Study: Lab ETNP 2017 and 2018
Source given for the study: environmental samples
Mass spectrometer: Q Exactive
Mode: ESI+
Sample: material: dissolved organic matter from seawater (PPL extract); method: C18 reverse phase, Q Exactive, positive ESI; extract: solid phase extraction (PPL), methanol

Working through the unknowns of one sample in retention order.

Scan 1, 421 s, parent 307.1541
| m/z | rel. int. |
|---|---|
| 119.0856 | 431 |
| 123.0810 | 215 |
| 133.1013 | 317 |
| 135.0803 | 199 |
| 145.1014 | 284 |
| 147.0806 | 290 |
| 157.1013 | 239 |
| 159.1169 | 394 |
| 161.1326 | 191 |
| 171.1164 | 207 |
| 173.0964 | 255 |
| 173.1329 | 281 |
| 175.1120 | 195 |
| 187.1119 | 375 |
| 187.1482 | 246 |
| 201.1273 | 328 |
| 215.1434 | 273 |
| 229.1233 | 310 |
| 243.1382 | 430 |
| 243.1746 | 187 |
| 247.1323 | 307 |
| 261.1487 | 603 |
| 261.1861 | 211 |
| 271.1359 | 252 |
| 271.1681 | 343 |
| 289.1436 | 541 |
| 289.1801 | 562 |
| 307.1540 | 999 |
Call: Ion C17H23O5+, likely [M+H]+ of C17H22O5; structure open.
Annotated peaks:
  119.0856 = C9H11+ (loss of C8H12O5)
  123.0810 = C8H11O+ (loss of C9H12O4)
  133.1013 = C10H13+ (loss of C7H10O5)
  135.0803 = C9H11O+ (loss of C8H12O4)
  145.1014 = C11H13+ (loss of C6H10O5)
  147.0806 = C10H11O+ (loss of C7H12O4)
  157.1013 = C12H13+ (loss of C5H10O5)
  159.1169 = C12H15+ (loss of C5H8O5)
  161.1326 = C12H17+ (loss of C5H6O5)
  171.1164 = C13H15+ (loss of C4H8O5)
  173.0964 = C12H13O+ (loss of C5H10O4)
  173.1329 = C13H17+ (loss of C4H6O5)
  175.1120 = C12H15O+ (loss of C5H8O4)
  187.1119 = C13H15O+ (loss of C4H8O4)
  187.1482 = C14H19+ (loss of C3H4O5)
  201.1273 = C14H17O+ (loss of C3H6O4)
  215.1434 = C15H19O+ (loss of C2H4O4)
  229.1233 = C15H17O2+ (loss of C2H6O3)
  243.1382 = C16H19O2+ (loss of CH2O2 + H2O)
  247.1323 = C15H19O3+ (loss of C2H4O2)
  261.1487 = C16H21O3+ (loss of CH2O2)
  289.1436 = C17H21O4+ (loss of H2O)
  307.1540 = C17H23O5+ precursor

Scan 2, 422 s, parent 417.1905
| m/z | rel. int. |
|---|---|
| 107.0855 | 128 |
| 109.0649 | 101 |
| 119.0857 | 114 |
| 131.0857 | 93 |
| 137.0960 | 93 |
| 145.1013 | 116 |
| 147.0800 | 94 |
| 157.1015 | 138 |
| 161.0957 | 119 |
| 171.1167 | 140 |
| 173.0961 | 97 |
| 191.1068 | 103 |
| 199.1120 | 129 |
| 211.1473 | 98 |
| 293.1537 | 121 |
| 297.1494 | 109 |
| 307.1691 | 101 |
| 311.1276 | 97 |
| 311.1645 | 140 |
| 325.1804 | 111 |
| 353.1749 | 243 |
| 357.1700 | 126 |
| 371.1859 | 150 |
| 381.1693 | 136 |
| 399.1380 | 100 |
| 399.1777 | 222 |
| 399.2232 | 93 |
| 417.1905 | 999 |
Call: Ion C23H29O7+, likely [M+H]+ of C23H28O7; structure open.
Annotated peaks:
  107.0855 = C8H11+
  109.0649 = C7H9O+
  119.0857 = C9H11+
  131.0857 = C10H11+
  137.0960 = C9H13O+
  145.1013 = C11H13+
  147.0800 = C10H11O+
  157.1015 = C12H13+
  161.0957 = C11H13O+
  171.1167 = C13H15+
  173.0961 = C12H13O+
  191.1068 = C12H15O2+
  199.1120 = C14H15O+
  293.1537 = C20H21O2+ (loss of C3H8O5)
  297.1494 = C19H21O3+ (loss of C4H8O4)
  307.1691 = C21H23O2+ (loss of C2H6O5)
  311.1276 = C19H19O4+ (loss of C4H10O3)
  311.1645 = C20H23O3+ (loss of C3H6O4)
  325.1804 = C21H25O3+ (loss of C2H4O4)
  353.1749 = C22H25O4+ (loss of CH2O2 + H2O)
  357.1700 = C21H25O5+ (loss of C2H4O2)
  371.1859 = C22H27O5+ (loss of CH2O2)
  381.1693 = C23H25O5+ (loss of 2 H2O)
  417.1905 = C23H29O7+ precursor

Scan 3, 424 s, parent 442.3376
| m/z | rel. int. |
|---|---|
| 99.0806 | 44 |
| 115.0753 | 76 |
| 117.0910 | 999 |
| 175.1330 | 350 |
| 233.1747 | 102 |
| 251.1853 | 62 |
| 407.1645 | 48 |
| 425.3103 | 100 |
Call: Likely PPG (7), CC(O)COC(C)COC(C)COC(C)COC(C)COC(C)COC(C)CO (C21H44O8, [M+NH4]+). Class: Organooxygen compounds.
Candidates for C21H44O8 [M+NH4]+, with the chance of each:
  PPG (7), CC(O)COC(C)COC(C)COC(C)COC(C)COC(C)COC(C)CO: 0.73
  CC(O)COCC(C)OCC(C)OCC(C)OCC(C)OCC(C)OCC(C)O: 0.04
  something else: 0.23
Annotated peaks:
  99.0806 = C6H11O+
  115.0753 = C6H11O2+
  117.0910 = C6H13O2+
  175.1330 = C9H19O3+
  233.1747 = C12H25O4+
  251.1853 = C12H27O5+ (loss of C9H21NO3)
  425.3103 = C21H45O8+ (loss of NH3)

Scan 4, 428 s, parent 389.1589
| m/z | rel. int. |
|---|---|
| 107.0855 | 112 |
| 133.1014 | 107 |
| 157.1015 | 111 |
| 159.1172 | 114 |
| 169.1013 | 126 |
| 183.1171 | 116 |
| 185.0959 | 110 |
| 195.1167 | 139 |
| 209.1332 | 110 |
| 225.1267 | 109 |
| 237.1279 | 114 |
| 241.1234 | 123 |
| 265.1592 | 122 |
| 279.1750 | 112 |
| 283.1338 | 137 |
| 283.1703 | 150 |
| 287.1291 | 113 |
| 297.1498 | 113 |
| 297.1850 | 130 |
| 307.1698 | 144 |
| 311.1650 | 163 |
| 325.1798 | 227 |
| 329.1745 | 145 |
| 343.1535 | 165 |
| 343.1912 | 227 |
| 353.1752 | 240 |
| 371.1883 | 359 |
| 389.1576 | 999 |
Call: Best ion formula, uncertain: C19H26NaO7+.
Annotated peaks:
  107.0855 = C8H11+
  133.1014 = C10H13+
  157.1015 = C12H13+
  159.1172 = C12H15+
  169.1013 = C13H13+
  183.1171 = C14H15+
  185.0959 = C13H13O+
  195.1167 = C15H15+ (loss of C4H11NaO7)
  209.1332 = C16H17+ (loss of C3H9NaO7)
  225.1267 = C16H17O+ (loss of C3H9NaO6)
  237.1279 = C17H17O+ (loss of C2H9NaO6)
  241.1234 = C16H17O2+ (loss of C3H9NaO5)
  283.1338 = C18H19O3+ (loss of CH7NaO4)
  389.1576 = C19H26NaO7+ precursor

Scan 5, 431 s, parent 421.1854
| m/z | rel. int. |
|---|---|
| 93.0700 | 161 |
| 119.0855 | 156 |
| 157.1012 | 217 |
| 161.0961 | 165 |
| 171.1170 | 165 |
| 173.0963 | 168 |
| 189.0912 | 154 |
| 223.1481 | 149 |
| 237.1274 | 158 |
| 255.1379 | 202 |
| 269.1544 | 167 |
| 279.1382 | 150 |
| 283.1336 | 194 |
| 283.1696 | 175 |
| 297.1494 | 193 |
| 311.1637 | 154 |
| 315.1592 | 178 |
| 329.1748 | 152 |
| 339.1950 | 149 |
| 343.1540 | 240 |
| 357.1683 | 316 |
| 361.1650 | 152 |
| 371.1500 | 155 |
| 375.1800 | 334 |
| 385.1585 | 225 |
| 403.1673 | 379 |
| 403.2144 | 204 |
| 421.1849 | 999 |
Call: Best ion formula, uncertain: C22H29O8+.
Annotated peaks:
  93.0700 = C7H9+
  119.0855 = C9H11+
  157.1012 = C12H13+
  161.0961 = C11H13O+
  171.1170 = C13H15+
  173.0963 = C12H13O+
  189.0912 = C12H13O2+
  223.1481 = C17H19+ (loss of C5H10O8)
  237.1274 = C17H17O+ (loss of C5H12O7)
  255.1379 = C17H19O2+ (loss of C5H10O6)
  269.1544 = C18H21O2+ (loss of C4H8O6)
  279.1382 = C19H19O2+ (loss of C3H10O6)
  283.1336 = C18H19O3+ (loss of C4H10O5)
  283.1696 = C19H23O2+ (loss of C3H6O6)
  297.1494 = C19H21O3+ (loss of C3H8O5)
  311.1637 = C20H23O3+ (loss of C2H6O5)
  315.1592 = C19H23O4+ (loss of C3H6O4)
  329.1748 = C20H25O4+ (loss of C2H4O4)
  343.1540 = C20H23O5+ (loss of C2H6O3)
  361.1650 = C20H25O6+ (loss of C2H4O2)
  371.1500 = C21H23O6+ (loss of CH6O2)
  375.1800 = C21H27O6+ (loss of CH2O2)
  421.1849 = C22H29O8+ precursor

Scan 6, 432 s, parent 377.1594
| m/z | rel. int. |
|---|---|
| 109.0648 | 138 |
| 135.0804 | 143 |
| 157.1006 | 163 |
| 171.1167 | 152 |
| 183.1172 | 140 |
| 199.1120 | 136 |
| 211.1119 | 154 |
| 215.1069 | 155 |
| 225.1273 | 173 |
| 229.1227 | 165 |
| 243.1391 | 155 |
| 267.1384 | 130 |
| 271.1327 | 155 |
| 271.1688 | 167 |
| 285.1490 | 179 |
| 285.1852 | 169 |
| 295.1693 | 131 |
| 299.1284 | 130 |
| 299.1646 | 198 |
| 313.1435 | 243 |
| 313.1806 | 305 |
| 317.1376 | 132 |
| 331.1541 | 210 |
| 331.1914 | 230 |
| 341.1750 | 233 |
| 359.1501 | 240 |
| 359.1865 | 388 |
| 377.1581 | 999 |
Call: The ion is C20H25O7+.
Annotated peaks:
  109.0648 = C7H9O+
  135.0804 = C9H11O+
  157.1006 = C12H13+
  171.1167 = C13H15+
  183.1172 = C14H15+ (loss of C6H10O7)
  199.1120 = C14H15O+ (loss of C6H10O6)
  211.1119 = C15H15O+ (loss of C5H10O6)
  215.1069 = C14H15O2+ (loss of C6H10O5)
  225.1273 = C16H17O+ (loss of C4H8O6)
  229.1227 = C15H17O2+ (loss of C5H8O5)
  243.1391 = C16H19O2+ (loss of C4H6O5)
  267.1384 = C18H19O2+ (loss of C2H6O5)
  271.1327 = C17H19O3+ (loss of C3H6O4)
  271.1688 = C18H23O2+ (loss of C2H2O5)
  285.1490 = C18H21O3+ (loss of C2H4O4)
  299.1284 = C18H19O4+ (loss of C2H6O3)
  299.1646 = C19H23O3+ (loss of CH2O4)
  313.1435 = C19H21O4+ (loss of CH2O2 + H2O)
  331.1541 = C19H23O5+ (loss of CH2O2)
  359.1501 = C20H23O6+ (loss of H2O)
  377.1581 = C20H25O7+ precursor

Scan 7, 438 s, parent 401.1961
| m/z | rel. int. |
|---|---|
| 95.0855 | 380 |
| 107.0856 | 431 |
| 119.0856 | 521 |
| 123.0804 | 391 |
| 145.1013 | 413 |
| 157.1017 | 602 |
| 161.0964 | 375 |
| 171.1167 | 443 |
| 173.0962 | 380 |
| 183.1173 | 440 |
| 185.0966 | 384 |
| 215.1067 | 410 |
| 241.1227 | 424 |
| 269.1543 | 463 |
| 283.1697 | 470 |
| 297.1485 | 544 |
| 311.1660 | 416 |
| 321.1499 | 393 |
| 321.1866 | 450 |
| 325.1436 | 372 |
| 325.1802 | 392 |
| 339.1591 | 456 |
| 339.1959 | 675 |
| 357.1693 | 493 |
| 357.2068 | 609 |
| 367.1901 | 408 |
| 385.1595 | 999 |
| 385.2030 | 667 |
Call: Best ion formula, uncertain: C23H29O6+.
Annotated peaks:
  95.0855 = C7H11+
  107.0856 = C8H11+
  119.0856 = C9H11+
  123.0804 = C8H11O+
  145.1013 = C11H13+
  157.1017 = C12H13+
  161.0964 = C11H13O+
  171.1167 = C13H15+
  173.0962 = C12H13O+
  183.1173 = C14H15+
  185.0966 = C13H13O+
  215.1067 = C14H15O2+ (loss of C9H14O4)
  241.1227 = C16H17O2+ (loss of C7H12O4)
  269.1543 = C18H21O2+ (loss of C5H8O4)
  283.1697 = C19H23O2+ (loss of C4H6O4)
  297.1485 = C19H21O3+ (loss of C4H8O3)
  321.1499 = C21H21O3+ (loss of C2H8O3)
  325.1436 = C20H21O4+ (loss of C3H8O2)
  325.1802 = C21H25O3+ (loss of C2H4O3)
  339.1591 = C21H23O4+ (loss of C2H6O2)
  339.1959 = C22H27O3+ (loss of CH2O3)
  357.1693 = C21H25O5+ (loss of C2H4O)
  357.2068 = C22H29O4+ (loss of CO2)

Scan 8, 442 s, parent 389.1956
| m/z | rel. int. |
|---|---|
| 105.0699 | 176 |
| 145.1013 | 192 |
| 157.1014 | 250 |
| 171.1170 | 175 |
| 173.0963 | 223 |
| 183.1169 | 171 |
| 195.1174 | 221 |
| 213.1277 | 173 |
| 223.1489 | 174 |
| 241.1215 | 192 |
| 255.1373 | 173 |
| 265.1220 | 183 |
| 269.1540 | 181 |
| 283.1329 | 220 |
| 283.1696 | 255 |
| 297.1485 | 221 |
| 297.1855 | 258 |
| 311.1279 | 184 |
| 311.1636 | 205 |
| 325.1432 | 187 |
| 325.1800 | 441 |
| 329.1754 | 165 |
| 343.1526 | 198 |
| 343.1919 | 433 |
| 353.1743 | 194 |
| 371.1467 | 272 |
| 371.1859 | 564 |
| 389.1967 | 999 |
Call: Ion C22H29O6+, likely [M+H]+ of C22H28O6; structure open.
Annotated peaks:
  105.0699 = C8H9+
  145.1013 = C11H13+
  157.1014 = C12H13+
  171.1170 = C13H15+
  173.0963 = C12H13O+
  183.1169 = C14H15+
  195.1174 = C15H15+ (loss of C7H14O6)
  213.1277 = C15H17O+ (loss of C7H12O5)
  223.1489 = C17H19+ (loss of C5H10O6)
  255.1373 = C17H19O2+ (loss of C5H10O4)
  269.1540 = C18H21O2+ (loss of C4H8O4)
  283.1329 = C18H19O3+ (loss of C4H10O3)
  283.1696 = C19H23O2+ (loss of C3H6O4)
  297.1485 = C19H21O3+ (loss of C3H8O3)
  297.1855 = C20H25O2+ (loss of C2H4O4)
  311.1279 = C19H19O4+ (loss of C3H10O2)
  311.1636 = C20H23O3+ (loss of C2H6O3)
  325.1432 = C20H21O4+ (loss of C2H8O2)
  325.1800 = C21H25O3+ (loss of CH2O2 + H2O)
  329.1754 = C20H25O4+ (loss of C2H4O2)
  353.1743 = C22H25O4+ (loss of 2 H2O)
  371.1859 = C22H27O5+ (loss of H2O)
  389.1967 = C22H29O6+ precursor

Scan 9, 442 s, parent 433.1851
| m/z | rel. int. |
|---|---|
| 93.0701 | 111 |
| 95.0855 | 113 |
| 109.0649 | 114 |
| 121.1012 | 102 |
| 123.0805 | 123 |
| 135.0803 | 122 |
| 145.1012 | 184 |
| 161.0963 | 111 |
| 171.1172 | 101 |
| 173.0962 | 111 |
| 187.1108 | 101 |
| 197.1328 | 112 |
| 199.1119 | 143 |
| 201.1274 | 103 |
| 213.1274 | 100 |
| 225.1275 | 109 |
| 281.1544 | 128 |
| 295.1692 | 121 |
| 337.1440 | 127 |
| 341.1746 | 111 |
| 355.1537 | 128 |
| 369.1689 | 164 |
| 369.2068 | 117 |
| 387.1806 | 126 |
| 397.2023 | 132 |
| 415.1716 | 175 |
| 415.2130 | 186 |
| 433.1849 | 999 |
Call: Best ion formula, uncertain: C23H29O8+. This scan alone may not settle the call.
Candidates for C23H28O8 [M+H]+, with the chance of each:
  Salvinorin A, COC(=O)C1CC(OC(C)=O)C(=O)C2C1(C)CCC1C(=O)OC(c3ccoc3)CC12C: 0.17
  something else: 0.83
Annotated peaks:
  93.0701 = C7H9+
  95.0855 = C7H11+
  109.0649 = C7H9O+
  121.1012 = C9H13+
  123.0805 = C8H11O+
  135.0803 = C9H11O+
  145.1012 = C11H13+
  161.0963 = C11H13O+
  171.1172 = C13H15+
  173.0962 = C12H13O+
  197.1328 = C15H17+
  199.1119 = C14H15O+
  201.1274 = C14H17O+
  213.1274 = C15H17O+
  225.1275 = C16H17O+
  281.1544 = C19H21O2+ (loss of C4H8O6)
  295.1692 = C20H23O2+ (loss of C3H6O6)
  337.1440 = C21H21O4+ (loss of C2H8O4)
  341.1746 = C21H25O4+ (loss of C2H4O4)
  355.1537 = C21H23O5+ (loss of C2H6O3)
  369.1689 = C22H25O5+ (loss of CH2O2 + H2O)
  387.1806 = C22H27O6+ (loss of CH2O2)
  433.1849 = C23H29O8+ precursor

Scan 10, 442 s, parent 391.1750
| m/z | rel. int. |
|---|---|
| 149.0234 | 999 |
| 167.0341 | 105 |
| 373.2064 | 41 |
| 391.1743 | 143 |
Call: Ion C21H27O7+, likely [M+H]+ of C21H26O7; structure open. This scan alone may not settle the call.
Annotated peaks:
  149.0234 = C8H5O3+
  167.0341 = C8H7O4+
  391.1743 = C21H27O7+ precursor

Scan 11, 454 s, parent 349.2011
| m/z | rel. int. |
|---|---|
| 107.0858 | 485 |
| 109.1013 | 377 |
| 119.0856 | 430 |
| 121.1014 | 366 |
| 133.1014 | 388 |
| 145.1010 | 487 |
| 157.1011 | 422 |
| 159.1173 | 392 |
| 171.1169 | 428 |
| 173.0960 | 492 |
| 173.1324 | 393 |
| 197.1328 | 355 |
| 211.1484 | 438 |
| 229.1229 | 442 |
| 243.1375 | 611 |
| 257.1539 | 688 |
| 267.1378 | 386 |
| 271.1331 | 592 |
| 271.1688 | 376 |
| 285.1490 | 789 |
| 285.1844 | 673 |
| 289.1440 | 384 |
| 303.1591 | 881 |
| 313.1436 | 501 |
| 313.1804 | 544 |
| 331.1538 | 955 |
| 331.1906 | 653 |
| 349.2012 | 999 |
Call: Ion C20H29O5+, likely [M+H]+ of C20H28O5; structure open.
Annotated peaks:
  107.0858 = C8H11+
  109.1013 = C8H13+
  119.0856 = C9H11+
  121.1014 = C9H13+
  133.1014 = C10H13+
  145.1010 = C11H13+
  157.1011 = C12H13+ (loss of C8H16O5)
  159.1173 = C12H15+ (loss of C8H14O5)
  171.1169 = C13H15+ (loss of C7H14O5)
  173.0960 = C12H13O+ (loss of C8H16O4)
  173.1324 = C13H17+ (loss of C7H12O5)
  197.1328 = C15H17+ (loss of C5H12O5)
  211.1484 = C16H19+ (loss of C4H10O5)
  229.1229 = C15H17O2+ (loss of C5H12O3)
  243.1375 = C16H19O2+ (loss of C4H10O3)
  257.1539 = C17H21O2+ (loss of C3H8O3)
  267.1378 = C18H19O2+ (loss of C2H10O3)
  271.1331 = C17H19O3+ (loss of C3H10O2)
  271.1688 = C18H23O2+ (loss of C2H6O3)
  285.1490 = C18H21O3+ (loss of C2H8O2)
  285.1844 = C19H25O2+ (loss of CH2O2 + H2O)
  289.1440 = C17H21O4+ (loss of C3H8O)
  303.1591 = C18H23O4+ (loss of C2H6O)
  313.1804 = C20H25O3+ (loss of 2 H2O)
  331.1906 = C20H27O4+ (loss of H2O)
  349.2012 = C20H29O5+ precursor

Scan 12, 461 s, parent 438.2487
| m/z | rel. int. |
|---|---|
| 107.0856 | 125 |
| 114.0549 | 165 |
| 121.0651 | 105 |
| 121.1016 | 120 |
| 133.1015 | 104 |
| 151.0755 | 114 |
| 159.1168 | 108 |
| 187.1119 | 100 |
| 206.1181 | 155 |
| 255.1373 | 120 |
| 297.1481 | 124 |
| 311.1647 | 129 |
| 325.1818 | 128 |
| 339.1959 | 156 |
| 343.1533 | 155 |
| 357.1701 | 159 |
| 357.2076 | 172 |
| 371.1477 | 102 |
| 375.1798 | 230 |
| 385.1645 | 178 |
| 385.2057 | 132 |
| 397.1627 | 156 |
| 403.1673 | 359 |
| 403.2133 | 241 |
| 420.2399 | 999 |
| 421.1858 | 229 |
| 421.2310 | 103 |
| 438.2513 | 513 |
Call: The ion is C23H36NO7+.

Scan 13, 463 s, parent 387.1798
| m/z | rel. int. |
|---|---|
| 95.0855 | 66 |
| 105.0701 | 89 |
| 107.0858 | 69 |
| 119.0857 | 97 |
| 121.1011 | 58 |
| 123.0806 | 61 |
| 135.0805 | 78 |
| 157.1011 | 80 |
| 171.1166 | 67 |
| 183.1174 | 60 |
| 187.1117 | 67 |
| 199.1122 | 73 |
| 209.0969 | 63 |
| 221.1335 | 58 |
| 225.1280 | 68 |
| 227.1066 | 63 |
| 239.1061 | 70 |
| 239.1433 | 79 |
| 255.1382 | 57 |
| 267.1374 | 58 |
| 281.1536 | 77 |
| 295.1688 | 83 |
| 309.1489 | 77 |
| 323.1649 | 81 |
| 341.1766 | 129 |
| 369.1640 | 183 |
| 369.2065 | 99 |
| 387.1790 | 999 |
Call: Best ion formula, uncertain: C22H27O6+.
Annotated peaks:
  95.0855 = C7H11+
  105.0701 = C8H9+
  107.0858 = C8H11+
  119.0857 = C9H11+
  121.1011 = C9H13+
  123.0806 = C8H11O+
  135.0805 = C9H11O+
  157.1011 = C12H13+
  171.1166 = C13H15+
  183.1174 = C14H15+
  187.1117 = C13H15O+
  199.1122 = C14H15O+ (loss of C8H12O5)
  209.0969 = C15H13O+ (loss of C7H14O5)
  221.1335 = C17H17+ (loss of C5H10O6)
  225.1280 = C16H17O+ (loss of C6H10O5)
  227.1066 = C15H15O2+ (loss of C7H12O4)
  239.1061 = C16H15O2+ (loss of C6H12O4)
  239.1433 = C17H19O+ (loss of C5H8O5)
  255.1382 = C17H19O2+ (loss of C5H8O4)
  267.1374 = C18H19O2+ (loss of C4H8O4)
  281.1536 = C19H21O2+ (loss of C3H6O4)
  295.1688 = C20H23O2+ (loss of C2H4O4)
  309.1489 = C20H21O3+ (loss of C2H6O3)
  323.1649 = C21H23O3+ (loss of CH2O2 + H2O)
  387.1790 = C22H27O6+ precursor

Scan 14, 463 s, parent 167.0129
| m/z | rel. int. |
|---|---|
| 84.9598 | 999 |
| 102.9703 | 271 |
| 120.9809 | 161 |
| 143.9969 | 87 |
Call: Reads as inorganic or metal-containing ion.

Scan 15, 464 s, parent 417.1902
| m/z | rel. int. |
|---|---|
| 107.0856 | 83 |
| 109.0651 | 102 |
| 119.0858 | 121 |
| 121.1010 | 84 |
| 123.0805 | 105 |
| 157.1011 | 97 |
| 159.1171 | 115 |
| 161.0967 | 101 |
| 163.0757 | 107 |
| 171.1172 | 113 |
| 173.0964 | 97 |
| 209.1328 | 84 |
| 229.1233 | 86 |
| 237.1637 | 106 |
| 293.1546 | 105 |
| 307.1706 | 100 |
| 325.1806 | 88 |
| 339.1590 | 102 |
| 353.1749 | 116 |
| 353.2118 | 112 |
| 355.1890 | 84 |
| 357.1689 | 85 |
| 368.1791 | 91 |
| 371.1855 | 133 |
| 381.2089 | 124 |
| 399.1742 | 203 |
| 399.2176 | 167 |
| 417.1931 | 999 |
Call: The ion is C23H29O7+. This scan alone may not settle the call.
Annotated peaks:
  107.0856 = C8H11+
  109.0651 = C7H9O+
  119.0858 = C9H11+
  121.1010 = C9H13+
  123.0805 = C8H11O+
  157.1011 = C12H13+
  159.1171 = C12H15+
  161.0967 = C11H13O+
  163.0757 = C10H11O2+
  171.1172 = C13H15+
  173.0964 = C12H13O+
  209.1328 = C16H17+
  229.1233 = C15H17O2+ (loss of C8H12O5)
  237.1637 = C18H21+ (loss of C5H8O7)
  293.1546 = C20H21O2+ (loss of C3H8O5)
  325.1806 = C21H25O3+ (loss of C2H4O4)
  339.1590 = C21H23O4+ (loss of C2H6O3)
  353.1749 = C22H25O4+ (loss of CH2O2 + H2O)
  357.1689 = C21H25O5+ (loss of C2H4O2)
  371.1855 = C22H27O5+ (loss of CH2O2)
  417.1931 = C23H29O7+ precursor
